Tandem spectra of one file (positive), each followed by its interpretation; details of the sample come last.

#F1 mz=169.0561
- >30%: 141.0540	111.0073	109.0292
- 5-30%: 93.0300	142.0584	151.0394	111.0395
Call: No formula scored well. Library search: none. tR 2.3 min.

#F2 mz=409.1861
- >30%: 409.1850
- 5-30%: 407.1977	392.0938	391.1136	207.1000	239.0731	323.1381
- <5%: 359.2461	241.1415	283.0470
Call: Ion formula probably C19H30NaO8+. This ion alone may not settle the call. tR 2.5 min.

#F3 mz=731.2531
- >30%: 313.0913 [C14H17O8+]	151.0387 [C8H7O3+]
- 5-30%: 169.0509	401.1623 [C15H29O12+]	265.1057 [C14H17O5+]	167.0679	235.0968 [C13H15O4+]	343.1102 [C26H15O+]	314.0917	402.1737
Call: Ion formula probably C36H43O16+. tR 3.8 min.

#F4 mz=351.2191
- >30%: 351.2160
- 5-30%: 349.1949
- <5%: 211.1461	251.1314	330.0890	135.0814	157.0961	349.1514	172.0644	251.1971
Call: Ion formula probably C20H31O5+. A better scan would help confirm this. tR 3.9 min.

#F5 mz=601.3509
- >30%: 283.1689 [C19H23O2+]
- 5-30%: 107.0496 [C7H7O+]	284.1711	189.1275 [C13H17O+]
- <5%: 285.1787	190.1295	133.0844
Call: Ion formula probably C38H49O6+. tR 4.5 min.

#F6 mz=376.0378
- >30%: 307.9991 [C12H13Cl3NO2+ (C3H4N2 lost)]	309.9925
- 5-30%: 213.1582	308.9935 [C11H12Cl3N2O2+ (C4H5N lost)]	303.1532	109.0641 [C7H9O+]	179.0817 [C9H11N2O2+]	169.0935	169.8919	265.2601
Call: Tentatively Prochloraz, CCCN(CCOc1c(Cl)cc(Cl)cc1Cl)C(=O)n1ccnc1 (C15H16Cl3N3O2, [M+H]+). Likely class: Phenol ethers. tR 4.9 min.
Candidates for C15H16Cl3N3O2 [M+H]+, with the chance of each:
  Prochloraz, CCCN(CCOc1c(Cl)cc(Cl)cc1Cl)C(=O)n1ccnc1: 0.61
  CC(C)N(CCOc1c(Cl)cc(Cl)cc1Cl)C(=O)n1ccnc1: 0.04
  not listed: 0.35

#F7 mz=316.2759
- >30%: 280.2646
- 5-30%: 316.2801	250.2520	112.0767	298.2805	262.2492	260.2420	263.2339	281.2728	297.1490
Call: Small ions: 112.0767 C6H10NO+. No formula scored well. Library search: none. tR 4.9 min.

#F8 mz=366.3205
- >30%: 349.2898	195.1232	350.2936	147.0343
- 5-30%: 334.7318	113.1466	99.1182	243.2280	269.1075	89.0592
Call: Ion formula probably C19H44NO5+. tR 6.3 min.

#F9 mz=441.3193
- >30%: 315.1811 [C16H27O6+]	441.3193 [precursor]
- 5-30%: 177.1120	316.1797	227.1300	165.0904 [C10H13O2+]	271.1552 [C14H23O5+]	247.2077	423.3116 [C25H43O5+ (H2O lost)]	127.1459
Call: Ion formula probably C25H45O6+. A better scan would help confirm this. tR 6.4 min.
Candidates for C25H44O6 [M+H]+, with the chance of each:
  CCCCCCCCCc1ccc(OCCOCCOCCOCCOCCO)cc1: 0.24
  CCCCCCCCCOCCOCCOCCOCCOCCOc1ccccc1: 0.03
  not listed: 0.73

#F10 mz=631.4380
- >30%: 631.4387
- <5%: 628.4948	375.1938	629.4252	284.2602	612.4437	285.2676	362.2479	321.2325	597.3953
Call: Ion formula probably C32H64NaO10+. This ion alone may not settle the call. tR 7.5 min.

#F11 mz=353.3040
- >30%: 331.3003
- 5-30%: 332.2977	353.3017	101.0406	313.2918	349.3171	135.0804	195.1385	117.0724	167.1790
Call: Small ions: 167.1790 C12H23+. No formula scored well. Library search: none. tR 7.9 min.

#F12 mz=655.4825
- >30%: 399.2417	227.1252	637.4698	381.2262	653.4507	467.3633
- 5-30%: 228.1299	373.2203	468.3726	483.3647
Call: Ion formula probably C37H67O9+. A better scan would help confirm this. Some main peaks are unassigned, so the spectrum may be mixed. tR 8.4 min.

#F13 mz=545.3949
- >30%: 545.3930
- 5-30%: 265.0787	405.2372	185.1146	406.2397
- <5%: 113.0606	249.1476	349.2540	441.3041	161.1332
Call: Small ions: 161.1332 C12H17+, 113.0606 C6H9O2+. No formula scored well. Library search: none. tR 8.5 min.

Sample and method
Organism: Homo sapiens
MS platform: maXis
Preparation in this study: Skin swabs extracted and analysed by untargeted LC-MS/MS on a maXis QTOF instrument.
This injection: material: skin swab; clinical group: psoriasis
Title: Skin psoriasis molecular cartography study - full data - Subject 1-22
Tags: Skin, Psoriasis
MassIVE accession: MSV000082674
